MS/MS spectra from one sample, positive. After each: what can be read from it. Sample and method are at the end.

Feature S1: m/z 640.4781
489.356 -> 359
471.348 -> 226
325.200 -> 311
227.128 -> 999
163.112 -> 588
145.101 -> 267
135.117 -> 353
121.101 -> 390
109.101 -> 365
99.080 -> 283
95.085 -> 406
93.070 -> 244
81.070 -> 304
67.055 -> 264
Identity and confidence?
Best ion formula, uncertain: C36H66NO8+. Confidence 0.69. RT = 8.9 min.
Fragment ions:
  67.055 = C5H7+
  81.070 = C6H9+
  93.070 = C7H9+
  95.085 = C7H11+
  99.080 = C6H11O+
  109.101 = C8H13+
  121.101 = C9H13+
  135.117 = C10H15+
  145.101 = C11H13+
  163.112 = C11H15O+
  227.128 = C12H19O4+
  325.200 = C18H29O5+

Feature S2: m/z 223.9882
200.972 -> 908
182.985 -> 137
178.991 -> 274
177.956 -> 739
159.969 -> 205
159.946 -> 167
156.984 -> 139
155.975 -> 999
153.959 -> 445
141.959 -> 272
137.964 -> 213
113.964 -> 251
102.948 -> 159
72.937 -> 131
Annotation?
Likely inorganic or metal-containing ion. Confidence 0.80. RT = 9.0 min

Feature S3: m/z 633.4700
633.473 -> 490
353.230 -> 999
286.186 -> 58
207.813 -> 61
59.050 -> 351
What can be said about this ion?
Best ion formula, uncertain: C36H66NaO7+. Another ion of the same compound would help confirm this. Confidence 0.53. RT = 8.8 min.
Fragment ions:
  59.050 = C3H7O+
  353.230 = C18H34NaO5+
  633.473 = C36H66NaO7+ precursor

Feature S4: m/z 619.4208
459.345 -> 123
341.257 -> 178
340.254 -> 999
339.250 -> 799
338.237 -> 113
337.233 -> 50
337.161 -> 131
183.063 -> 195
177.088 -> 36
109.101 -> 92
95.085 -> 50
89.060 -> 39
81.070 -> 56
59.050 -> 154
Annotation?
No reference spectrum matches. No confident formula. Low-mass fragments fit 109.101 C8H13+, 95.085 C7H11+, 81.070 C6H9+, 59.050 C3H7O+. RT = 8.9 min

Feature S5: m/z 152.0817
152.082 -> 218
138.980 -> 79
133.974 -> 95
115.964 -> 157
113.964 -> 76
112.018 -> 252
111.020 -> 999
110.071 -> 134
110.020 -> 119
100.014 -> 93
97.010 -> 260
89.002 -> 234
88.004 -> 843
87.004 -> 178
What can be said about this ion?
Best ion formula, uncertain: C7H10N3O+. The call may need more than this one scan. Much of the strong signal is not assigned to this ion. RT = 8.9 min

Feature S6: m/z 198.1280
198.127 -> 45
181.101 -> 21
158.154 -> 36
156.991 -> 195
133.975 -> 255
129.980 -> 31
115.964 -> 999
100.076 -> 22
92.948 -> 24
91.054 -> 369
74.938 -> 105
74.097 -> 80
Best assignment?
Composition C14H16N+; not identified further. Much of the strong signal is not assigned to this ion. RT = 8.7 min

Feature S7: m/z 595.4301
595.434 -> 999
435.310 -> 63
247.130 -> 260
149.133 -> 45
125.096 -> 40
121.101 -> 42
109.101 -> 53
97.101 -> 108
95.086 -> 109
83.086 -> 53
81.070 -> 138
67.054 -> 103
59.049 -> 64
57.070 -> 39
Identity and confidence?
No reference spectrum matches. No confident formula. Low-mass fragments fit 149.133 C11H17+, 125.096 C8H13O+, 121.101 C9H13+, 109.101 C8H13+, 97.101 C7H13+, 95.086 C7H11+, 83.086 C6H11+, 81.070 C6H9+, 67.054 C5H7+, 59.049 C3H7O+, 57.070 C4H9+. RT = 8.7 min

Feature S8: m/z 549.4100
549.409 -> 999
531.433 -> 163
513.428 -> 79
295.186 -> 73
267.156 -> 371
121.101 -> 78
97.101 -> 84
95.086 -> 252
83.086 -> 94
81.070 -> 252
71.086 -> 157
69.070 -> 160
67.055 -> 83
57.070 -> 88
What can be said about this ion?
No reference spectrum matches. No confident formula. Low-mass fragments fit 121.101 C9H13+, 97.101 C7H13+, 95.086 C7H11+, 83.086 C6H11+, 81.070 C6H9+, 71.086 C5H11+, 69.070 C5H9+, 67.055 C5H7+, 57.070 C4H9+. RT = 8.8 min

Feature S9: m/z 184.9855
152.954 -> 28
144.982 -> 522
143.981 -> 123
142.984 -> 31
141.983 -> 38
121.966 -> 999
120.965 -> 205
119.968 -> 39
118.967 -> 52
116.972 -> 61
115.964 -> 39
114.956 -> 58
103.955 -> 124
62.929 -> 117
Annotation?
Likely inorganic or metal-containing ion. Confidence 0.80. RT = 8.8 min

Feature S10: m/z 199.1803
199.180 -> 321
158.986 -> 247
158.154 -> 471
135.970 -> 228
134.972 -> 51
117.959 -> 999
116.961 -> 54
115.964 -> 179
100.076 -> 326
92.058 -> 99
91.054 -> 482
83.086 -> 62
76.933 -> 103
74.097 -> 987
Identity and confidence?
Composition C11H23N2O+; not identified further. Class: Organic carbonic acids and derivatives. Confidence 0.96. RT = 8.9 min.
Fragment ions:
  74.097 = C4H12N+ loss of C7H11NO
  83.086 = C6H11+ loss of C5H12N2O
  91.054 = C7H7+ loss of C4H16N2O
  100.076 = C5H10NO+ loss of C6H13N
  158.154 = C9H20NO+ loss of C2H3N
  199.180 = C11H23N2O+ precursor

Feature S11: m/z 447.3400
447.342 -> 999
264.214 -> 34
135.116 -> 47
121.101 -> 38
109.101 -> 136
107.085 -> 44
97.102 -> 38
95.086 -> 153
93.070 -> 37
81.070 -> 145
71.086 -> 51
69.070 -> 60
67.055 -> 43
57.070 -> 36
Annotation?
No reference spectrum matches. Candidate ion formulas, none certain: C27H47N2OS+, score 0.27. Low-mass fragments fit 135.116 C10H15+, 121.101 C9H13+, 109.101 C8H13+, 107.085 C8H11+, 97.102 C7H13+, 95.086 C7H11+, 93.070 C7H9+, 81.070 C6H9+, 71.086 C5H11+, 69.070 C5H9+, 67.055 C5H7+, 57.070 C4H9+. RT = 8.8 min

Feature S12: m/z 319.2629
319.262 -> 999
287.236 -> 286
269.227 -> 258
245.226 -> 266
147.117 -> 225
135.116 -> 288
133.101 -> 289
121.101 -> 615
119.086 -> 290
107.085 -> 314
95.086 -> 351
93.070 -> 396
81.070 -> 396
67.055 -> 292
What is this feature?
Tentatively the lipid FA 20:3;O methyl ester (C21H36O3, [M+H-H2O]+). Confidence 0.74. RT = 8.8 min.
Fragment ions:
  67.055 = C5H7+
  81.070 = C6H9+
  93.070 = C7H9+
  95.086 = C7H11+
  107.085 = C8H11+
  119.086 = C9H11+
  121.101 = C9H13+ loss of C12H22O2
  133.101 = C10H13+ loss of C11H22O2
  135.116 = C10H15+ loss of C11H20O2
  147.117 = C11H15+ loss of C10H20O2
  245.226 = C18H29+ loss of C3H6O2
  269.227 = C20H29+ loss of CH6O2
  287.236 = C20H31O+ loss of CH4O
  319.262 = C21H35O2+ precursor

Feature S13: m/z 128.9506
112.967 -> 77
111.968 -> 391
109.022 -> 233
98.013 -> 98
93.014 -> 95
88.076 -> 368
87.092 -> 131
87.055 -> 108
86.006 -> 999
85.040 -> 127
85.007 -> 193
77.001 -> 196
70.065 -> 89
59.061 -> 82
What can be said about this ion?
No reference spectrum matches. No confident formula. RT = 9.1 min

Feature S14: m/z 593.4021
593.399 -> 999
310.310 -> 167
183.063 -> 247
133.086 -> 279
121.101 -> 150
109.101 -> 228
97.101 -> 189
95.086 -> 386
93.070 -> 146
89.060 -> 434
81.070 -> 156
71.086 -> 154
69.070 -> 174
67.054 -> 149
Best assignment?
Likely formula C32H58O8 ([M+Na]+, ion C32H58NaO8+). Confidence 0.86. RT = 8.9 min.
Fragment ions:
  67.054 = C5H7+
  69.070 = C5H9+
  71.086 = C5H11+
  81.070 = C6H9+
  93.070 = C7H9+
  95.086 = C7H11+
  97.101 = C7H13+
  109.101 = C8H13+
  121.101 = C9H13+
  183.063 = C7H12NaO4+
  593.399 = C32H58NaO8+ precursor

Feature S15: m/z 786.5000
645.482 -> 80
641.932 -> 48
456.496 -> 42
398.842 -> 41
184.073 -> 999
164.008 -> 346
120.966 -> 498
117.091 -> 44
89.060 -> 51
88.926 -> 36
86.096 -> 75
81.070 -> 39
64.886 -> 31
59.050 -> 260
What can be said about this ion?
Best ion formula, uncertain: C43H74NNaO8P+. Confidence 0.59. RT = 9.0 min.
Fragment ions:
  59.050 = C3H7O+
  86.096 = C5H12N+
  117.091 = C6H13O2+
  164.008 = C2H8NNaO4P+

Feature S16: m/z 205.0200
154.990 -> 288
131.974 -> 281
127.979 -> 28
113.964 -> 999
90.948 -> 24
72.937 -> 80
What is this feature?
Likely inorganic or metal-containing ion. Confidence 0.80. RT = 9.1 min

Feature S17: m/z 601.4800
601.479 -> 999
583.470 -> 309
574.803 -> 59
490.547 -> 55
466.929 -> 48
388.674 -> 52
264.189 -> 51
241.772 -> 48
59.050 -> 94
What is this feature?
Likely formula C36H66O5 ([M+Na]+, ion C36H66NaO5+). A better scan would help confirm this. Confidence 0.76. RT = 9.0 min.
Fragment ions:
  59.050 = C3H7O+
  583.470 = C36H64NaO4+ loss of H2O
  601.479 = C36H66NaO5+ precursor
Candidates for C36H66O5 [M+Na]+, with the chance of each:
  CCCCCC=CCCC(CCCCCCCC(=O)O)OC(CCC=CCCCCC)CCCCCCCC(=O)O 0.06
  CCCCCCCCCCCCCC(O)C1CCC(C(O)CCCCCCCCCCCCC2=CC(C)OC2=O)O1 (in silico) 0.04
  none of these 0.90

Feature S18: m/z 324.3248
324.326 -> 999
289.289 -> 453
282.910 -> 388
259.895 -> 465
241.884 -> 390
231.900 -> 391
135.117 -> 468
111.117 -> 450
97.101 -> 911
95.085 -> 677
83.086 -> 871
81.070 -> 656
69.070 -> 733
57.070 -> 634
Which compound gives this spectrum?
Probably FA 21:1 amide, C21H41NO, as [M+H]+. Confidence 0.73. RT = 8.8 min.
Fragment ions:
  57.070 = C4H9+
  69.070 = C5H9+
  81.070 = C6H9+
  83.086 = C6H11+
  95.085 = C7H11+
  97.101 = C7H13+
  111.117 = C8H15+
  135.117 = C10H15+ loss of C11H27NO
  289.289 = C21H37+ loss of H2O + NH3
  324.326 = C21H42NO+ precursor

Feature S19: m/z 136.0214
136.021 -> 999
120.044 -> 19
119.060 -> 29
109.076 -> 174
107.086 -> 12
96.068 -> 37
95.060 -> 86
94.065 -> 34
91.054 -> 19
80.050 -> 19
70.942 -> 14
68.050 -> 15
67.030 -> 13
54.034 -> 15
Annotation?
Best ion formula, uncertain: C7H6NS+. The call may need more than this one scan. RT = 8.9 min

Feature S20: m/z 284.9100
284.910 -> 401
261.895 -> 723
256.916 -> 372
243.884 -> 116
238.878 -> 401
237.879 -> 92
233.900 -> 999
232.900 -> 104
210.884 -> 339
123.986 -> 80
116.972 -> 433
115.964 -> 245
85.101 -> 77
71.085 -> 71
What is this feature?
Likely inorganic or metal-containing ion. Confidence 0.80. RT = 8.7 min

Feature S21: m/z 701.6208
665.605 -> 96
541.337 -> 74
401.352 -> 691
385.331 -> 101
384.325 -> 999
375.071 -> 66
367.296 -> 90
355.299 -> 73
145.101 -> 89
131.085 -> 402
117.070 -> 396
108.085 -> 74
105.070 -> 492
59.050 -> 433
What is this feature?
Best ion formula, uncertain: C44H81N2O4+. Confidence 0.64. RT = 8.9 min.
Fragment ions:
  59.050 = C3H7O+
  105.070 = C8H9+
  117.070 = C9H9+
  131.085 = C10H11+
  145.101 = C11H13+
  355.299 = C25H39O+
  367.296 = C21H39N2O3+
  384.325 = C26H42NO+
  401.352 = C26H45N2O+
Candidates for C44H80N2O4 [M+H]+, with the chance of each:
  CCCCCCC(O)CCCCCCCCCCC(=O)NCc1cccc(CNC(=O)CCCCCCCCCCC(O)CCCCCC)c1 0.32
  CCCCCCC(O)CCCCCCCCCCC(=O)NCc1ccc(CNC(=O)CCCCCCCCCCC(O)CCCCCC)cc1 0.08
  CCC(O)CCCCCCCCCCCCCCC(=O)NCc1cccc(CNC(=O)CCCCCCCCCCCCCCC(O)CC)c1 0.03
  CCCC(O)CCCCCCCCCCCCCC(=O)NCc1cccc(CNC(=O)CCCCCCCCCCCCCC(O)CCC)c1 0.03
  none of these 0.54

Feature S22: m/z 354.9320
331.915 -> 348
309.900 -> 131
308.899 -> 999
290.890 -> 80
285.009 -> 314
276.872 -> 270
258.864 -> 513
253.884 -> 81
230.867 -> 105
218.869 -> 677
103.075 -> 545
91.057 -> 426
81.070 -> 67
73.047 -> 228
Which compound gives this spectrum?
Likely inorganic or metal-containing ion. Confidence 0.80. RT = 8.9 min

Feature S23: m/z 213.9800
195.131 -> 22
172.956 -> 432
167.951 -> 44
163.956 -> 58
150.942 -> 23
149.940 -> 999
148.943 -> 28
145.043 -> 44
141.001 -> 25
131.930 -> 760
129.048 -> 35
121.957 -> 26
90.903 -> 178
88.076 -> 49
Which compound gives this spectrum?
Likely inorganic or metal-containing ion. Confidence 0.80. RT = 8.9 min

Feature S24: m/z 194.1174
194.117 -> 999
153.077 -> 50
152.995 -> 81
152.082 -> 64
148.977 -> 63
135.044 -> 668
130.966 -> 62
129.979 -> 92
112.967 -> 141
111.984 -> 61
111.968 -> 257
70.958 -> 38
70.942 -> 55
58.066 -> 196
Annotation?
Tentatively (4-carboxyphenyl)methyl-trimethylazanium, C[N+](C)(C)Cc1ccc(C(=O)O)cc1 (C11H16NO2, [M]+). Confidence 0.51. RT = 8.8 min.
Fragment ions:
  58.066 = C3H8N+ loss of C8H8O2
  135.044 = C8H7O2+ loss of C3H9N
  194.117 = C11H16NO2+ precursor
Candidates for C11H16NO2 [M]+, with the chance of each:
  (4-carboxyphenyl)methyl-trimethylazanium, C[N+](C)(C)Cc1ccc(C(=O)O)cc1 0.51
  none of these 0.49

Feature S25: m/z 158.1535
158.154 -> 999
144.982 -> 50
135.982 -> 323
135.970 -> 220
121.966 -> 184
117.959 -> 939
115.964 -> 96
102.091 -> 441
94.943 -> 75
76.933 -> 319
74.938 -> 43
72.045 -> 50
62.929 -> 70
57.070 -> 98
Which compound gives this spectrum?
Likely formula C9H19NO ([M+H]+, ion C9H20NO+). RT = 9.0 min

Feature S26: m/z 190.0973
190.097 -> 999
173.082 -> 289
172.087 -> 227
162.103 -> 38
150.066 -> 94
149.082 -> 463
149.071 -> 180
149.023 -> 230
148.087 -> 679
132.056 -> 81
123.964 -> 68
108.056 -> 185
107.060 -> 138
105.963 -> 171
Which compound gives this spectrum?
Likely formula C10H11N3O ([M+H]+, ion C10H12N3O+). Confidence 0.75. RT = 8.8 min.
Fragment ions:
  107.060 = C6H7N2+ loss of C4H5NO
  108.056 = C5H6N3+ loss of C5H6O
  132.056 = C7H6N3+ loss of C3H6O
  148.087 = C8H10N3+ loss of C2H2O
  149.071 = C8H9N2O+ loss of C2H3N
  150.066 = C7H8N3O+ loss of C3H4
  162.103 = C9H12N3+ loss of CO
  172.087 = C10H10N3+ loss of H2O
  190.097 = C10H12N3O+ precursor
Candidates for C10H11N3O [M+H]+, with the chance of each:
  Cc1cc(C)n2c(=O)cc(C)nc2n1 (in silico) 0.10
  none of these 0.90

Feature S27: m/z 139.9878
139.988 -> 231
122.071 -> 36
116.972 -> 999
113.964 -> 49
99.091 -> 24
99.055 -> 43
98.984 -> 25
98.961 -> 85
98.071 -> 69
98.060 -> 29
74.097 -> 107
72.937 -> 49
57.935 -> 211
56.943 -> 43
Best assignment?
Probably not a sample metabolite as such: nickel adduct ion, NiC4H6N2+. Confidence 0.60. RT = 8.9 min

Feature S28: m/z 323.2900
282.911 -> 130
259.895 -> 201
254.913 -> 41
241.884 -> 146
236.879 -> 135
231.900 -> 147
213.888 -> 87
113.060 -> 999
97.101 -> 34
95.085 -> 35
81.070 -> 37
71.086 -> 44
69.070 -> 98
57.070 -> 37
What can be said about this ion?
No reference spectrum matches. No confident formula. Low-mass fragments fit 113.060 C6H9O2+, 69.070 C5H9+. RT = 8.9 min

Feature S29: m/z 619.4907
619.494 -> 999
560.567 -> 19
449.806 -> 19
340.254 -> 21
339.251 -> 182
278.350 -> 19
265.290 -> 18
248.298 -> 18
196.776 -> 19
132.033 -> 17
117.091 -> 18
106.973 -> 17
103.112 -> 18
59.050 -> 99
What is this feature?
Best ion formula, uncertain: C36H68NaO6+. A better scan would help confirm this. Confidence 0.87. RT = 9.1 min.
Fragment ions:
  59.050 = C3H7O+
  103.112 = C6H15O+
  117.091 = C6H13O2+
  265.290 = C19H37+
  339.251 = C18H36NaO4+
  619.494 = C36H68NaO6+ precursor

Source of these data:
Organism: Mus musculus
Acquired on: Q Exactive
Sample: treatment: control (no sleep deprivation); extract: methanol-water (4:1); strain: C57BL/6N; method: C18 reverse phase, positive mode, Q Exactive; material: serum; health: healthy
Study: ONR Primary - plasma
